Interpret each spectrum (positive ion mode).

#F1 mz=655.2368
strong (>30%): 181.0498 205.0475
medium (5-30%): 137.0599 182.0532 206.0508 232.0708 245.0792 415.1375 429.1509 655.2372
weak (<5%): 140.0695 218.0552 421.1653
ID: C32H40NaO13+; most likely C32H40O13 as [M+Na]+. No structure assigned. This scan alone may not settle the call. tR 147 s.
Annotated peaks: 137.0599 = C8H9O2+; 181.0498 = C9H9O4+; 205.0475 = C9H10NaO4+; 232.0708 = C11H13NaO4+•; 245.0792 = C12H14NaO4+; 421.1653 = C25H25O6+; 429.1509 = C21H26NaO8+; 655.2372 = precursor

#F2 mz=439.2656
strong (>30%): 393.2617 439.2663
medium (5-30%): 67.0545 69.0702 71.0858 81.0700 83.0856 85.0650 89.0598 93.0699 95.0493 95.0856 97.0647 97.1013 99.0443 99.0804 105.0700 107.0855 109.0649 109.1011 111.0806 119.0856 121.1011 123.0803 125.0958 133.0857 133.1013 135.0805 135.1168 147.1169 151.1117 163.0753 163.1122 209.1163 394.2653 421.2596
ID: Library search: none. Formula candidates: C19H39N2O9+ (91% of fragment height). The first would be C19H38N2O9 as [M+H]+. If C19H39N2O9+: assigned ions: 393.2617 C18H37N2O7+, 163.1122 C11H15O+, 163.0753 C10H11O2+, 151.1117 C10H15O+, 147.1169 C11H15+, 135.1168 C10H15+, 135.0805 C9H11O+, 133.1013 C10H13+, 133.0857 C6H13O3+, 125.0958 C8H13O+, 123.0803 C8H11O+, 121.1011 C9H13+, 119.0856 C9H11+, 111.0806 C7H11O+, 109.1011 C8H13+, 109.0649 C7H9O+, 107.0855 C8H11+, 105.0700 C8H9+, 99.0804 C6H11O+, 99.0443 C5H7O2+, 97.1013 C7H13+, 97.0647 C6H9O+, 95.0856 C7H11+, 95.0493 C6H7O+, 93.0699 C7H9+, 89.0598 C4H9O2+, 85.0650 C5H9O+, 83.0856 C6H11+, 81.0700 C6H9+, 71.0858 C5H11+, 69.0702 C5H9+, 67.0545 C5H7+. Precursor loses CH2O2 to 393.2617. tR 223 s.

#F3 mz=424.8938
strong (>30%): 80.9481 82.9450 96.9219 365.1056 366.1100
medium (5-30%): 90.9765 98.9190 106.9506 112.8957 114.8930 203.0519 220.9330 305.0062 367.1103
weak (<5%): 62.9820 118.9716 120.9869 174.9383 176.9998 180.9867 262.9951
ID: Reads as inorganic or metal-containing ion. tR 15 s.

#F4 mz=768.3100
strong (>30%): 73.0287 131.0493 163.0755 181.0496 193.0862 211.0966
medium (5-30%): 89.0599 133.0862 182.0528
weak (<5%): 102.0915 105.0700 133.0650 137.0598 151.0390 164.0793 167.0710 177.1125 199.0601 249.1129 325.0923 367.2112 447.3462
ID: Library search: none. Formula: undetermined. Low-mass fragments fit 133.0862 C6H13O3+, 89.0599 C4H9O2+, 73.0287 C3H5O2+. Commonly read as 89.0599 (polyethylene glycol unit), though other structures fit. tR 143 s.

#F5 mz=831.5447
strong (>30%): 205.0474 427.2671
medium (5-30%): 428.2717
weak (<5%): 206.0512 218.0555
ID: Tentative composition C42H80NaO14+. Another ion of the same compound would help confirm this. tR 169 s.
Annotated peaks: 427.2671 = C21H40NaO7+

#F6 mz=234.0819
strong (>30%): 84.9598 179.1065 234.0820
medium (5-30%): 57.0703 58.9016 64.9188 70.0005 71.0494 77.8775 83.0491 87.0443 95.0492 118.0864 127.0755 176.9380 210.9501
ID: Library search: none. Formula: undetermined. Low-mass fragments fit 57.0703 C4H9+. tR 8 s.

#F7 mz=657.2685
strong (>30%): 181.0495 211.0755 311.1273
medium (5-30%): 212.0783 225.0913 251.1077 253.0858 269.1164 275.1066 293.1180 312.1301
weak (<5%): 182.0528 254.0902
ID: Tentative composition C38H41O10+. tR 139 s.
Annotated peaks: 181.0495 = C9H9O4+; 211.0755 = C14H11O2+; 225.0913 = C15H13O2+; 251.1077 = C17H15O2+; 253.0858 = C16H13O3+; 269.1164 = C17H17O3+; 275.1066 = C19H15O2+; 293.1180 = C19H17O3+; 311.1273 = C19H19O4+

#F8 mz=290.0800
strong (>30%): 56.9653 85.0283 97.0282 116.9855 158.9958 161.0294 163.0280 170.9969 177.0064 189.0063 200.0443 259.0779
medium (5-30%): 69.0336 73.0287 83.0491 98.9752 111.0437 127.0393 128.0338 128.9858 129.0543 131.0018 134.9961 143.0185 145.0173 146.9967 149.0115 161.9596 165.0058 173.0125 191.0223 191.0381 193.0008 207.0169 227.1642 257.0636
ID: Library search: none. Formula: undetermined. Low-mass fragments fit 128.0338 C5H6NO3+, 127.0393 C6H7O3+, 85.0283 C4H5O2+, 83.0491 C5H7O+, 73.0287 C3H5O2+, 69.0336 C4H5O+. tR 19 s.

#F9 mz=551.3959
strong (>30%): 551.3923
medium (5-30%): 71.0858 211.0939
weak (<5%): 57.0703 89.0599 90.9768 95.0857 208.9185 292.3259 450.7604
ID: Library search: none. Formula: undetermined. Low-mass fragments fit 95.0857 C7H11+, 89.0599 C4H9O2+, 71.0858 C5H11+, 57.0703 C4H9+. Commonly read as 89.0599 (polyethylene glycol unit), though other structures fit. tR 331 s.

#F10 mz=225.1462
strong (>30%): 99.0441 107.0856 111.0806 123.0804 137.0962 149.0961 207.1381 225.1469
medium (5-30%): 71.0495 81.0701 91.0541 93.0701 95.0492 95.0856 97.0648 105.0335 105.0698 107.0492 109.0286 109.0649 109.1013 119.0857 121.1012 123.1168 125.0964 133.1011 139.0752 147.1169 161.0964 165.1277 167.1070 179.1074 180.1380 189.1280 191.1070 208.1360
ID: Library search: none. Formula: undetermined. Low-mass fragments fit 149.0961 C10H13O+, 71.0495 C4H7O+. tR 143 s.

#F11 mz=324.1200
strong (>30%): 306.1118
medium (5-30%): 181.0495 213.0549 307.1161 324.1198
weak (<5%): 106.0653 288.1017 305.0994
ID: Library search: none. Formula candidates: C12H23NO7P+ (60% of fragment height). tR 85 s.

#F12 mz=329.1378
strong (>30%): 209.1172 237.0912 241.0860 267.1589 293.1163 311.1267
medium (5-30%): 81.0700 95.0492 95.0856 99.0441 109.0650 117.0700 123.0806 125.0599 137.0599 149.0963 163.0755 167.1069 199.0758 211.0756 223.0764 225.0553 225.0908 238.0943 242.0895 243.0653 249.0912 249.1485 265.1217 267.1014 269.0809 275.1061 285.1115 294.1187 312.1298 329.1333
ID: C19H21O5+; most likely C19H20O5 as [M+H]+. No structure assigned. tR 133 s.
Annotated peaks: 81.0700 = C6H9+; 95.0492 = C6H7O+; 95.0856 = C7H11+; 99.0441 = C5H7O2+; 109.0650 = C7H9O+; 117.0700 = C9H9+; 123.0806 = C8H11O+; 125.0599 = C7H9O2+; 137.0599 = C8H9O2+; 149.0963 = C10H13O+; 163.0755 = C10H11O2+; 167.1069 = C10H15O2+; 199.0758 = C13H11O2+; 209.1172 = C12H17O3+; 211.0756 = C14H11O2+; 223.0764 = C15H11O2+; 225.0553 = C14H9O3+; 225.0908 = C15H13O2+; 237.0912 = C16H13O2+ (loss of C3H8O3); 241.0860 = C15H13O3+ (loss of C4H8O2); 243.0653 = C14H11O4+ (loss of C5H10O); 249.0912 = C17H13O2+ (loss of C2H8O3); 265.1217 = C18H17O2+ (loss of CH2O2 + H2O); 267.1014 = C17H15O3+ (loss of C2H6O2); 269.0809 = C16H13O4+ (loss of C3H8O); 275.1061 = C19H15O2+ (loss of 3 H2O); 285.1115 = C17H17O4+ (loss of C2H4O); 293.1163 = C19H17O3+ (loss of 2 H2O); 311.1267 = C19H19O4+ (loss of H2O)

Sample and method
Source: Homo sapiens
Acquired on: Q Exactive
This injection: extract: ethanol-water (9:1); method: C18 reverse phase, positive ESI, Q Exactive; time: day 3; material: oral cavity swab
